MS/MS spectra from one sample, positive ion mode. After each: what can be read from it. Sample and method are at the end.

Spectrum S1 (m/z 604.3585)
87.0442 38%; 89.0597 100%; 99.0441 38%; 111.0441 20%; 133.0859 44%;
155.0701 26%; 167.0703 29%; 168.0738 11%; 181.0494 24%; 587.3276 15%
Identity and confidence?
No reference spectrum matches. Formula candidates: C32H50N3O8+ 0.39. Low-mass fragments fit 155.0701 C8H11O3+, 133.0859 C6H13O3+, 111.0441 C6H7O2+, 99.0441 C5H7O2+, 89.0597 C4H9O2+, 87.0442 C4H7O2+. Eluted at 170 s.

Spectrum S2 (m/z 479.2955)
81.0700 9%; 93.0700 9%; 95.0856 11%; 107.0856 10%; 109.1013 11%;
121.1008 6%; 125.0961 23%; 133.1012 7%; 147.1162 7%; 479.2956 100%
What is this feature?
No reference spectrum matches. Formula candidates: C34H39O2+ 0.34. Low-mass fragments fit 147.1162 C11H15+, 133.1012 C10H13+, 109.1013 C8H13+, 107.0856 C8H11+, 95.0856 C7H11+, 93.0700 C7H9+, 81.0700 C6H9+. Eluted at 360 s.

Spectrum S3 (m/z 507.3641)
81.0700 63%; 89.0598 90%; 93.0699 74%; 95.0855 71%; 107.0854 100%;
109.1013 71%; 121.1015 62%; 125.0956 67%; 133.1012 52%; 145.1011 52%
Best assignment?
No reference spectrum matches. Formula: undetermined. Low-mass fragments fit 145.1011 C11H13+, 133.1012 C10H13+, 109.1013 C8H13+, 107.0854 C8H11+, 95.0855 C7H11+, 93.0699 C7H9+, 89.0598 C4H9O2+, 81.0700 C6H9+. Eluted at 364 s.

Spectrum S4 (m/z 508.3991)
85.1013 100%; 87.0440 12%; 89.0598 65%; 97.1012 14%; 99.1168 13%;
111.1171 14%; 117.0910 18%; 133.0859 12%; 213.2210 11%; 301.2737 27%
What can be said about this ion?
Ion formula probably C30H54NO5+. Eluted at 445 s.
Annotated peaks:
- 85.1013 = C6H13+
- 87.0440 = C4H7O2+
- 97.1012 = C7H13+
- 99.1168 = C7H15+
- 111.1171 = C8H15+
- 117.0910 = C6H13O2+
- 213.2210 = C14H29O+
- 301.2737 = C18H37O3+

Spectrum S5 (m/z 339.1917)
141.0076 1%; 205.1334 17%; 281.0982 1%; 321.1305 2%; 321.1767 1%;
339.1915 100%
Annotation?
Ion formula probably C17H27N2O5+. Eluted at 77 s.
Annotated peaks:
- 205.1334 = C12H17N2O+
- 339.1915 = C17H27N2O5+ precursor

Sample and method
Source given for the study: Homo sapiens
Instrument: Q Exactive
Study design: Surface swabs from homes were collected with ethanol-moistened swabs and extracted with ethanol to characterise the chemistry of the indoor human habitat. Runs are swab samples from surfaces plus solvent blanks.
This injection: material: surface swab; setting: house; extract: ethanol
Dataset: Homechem LCMS data
Keywords: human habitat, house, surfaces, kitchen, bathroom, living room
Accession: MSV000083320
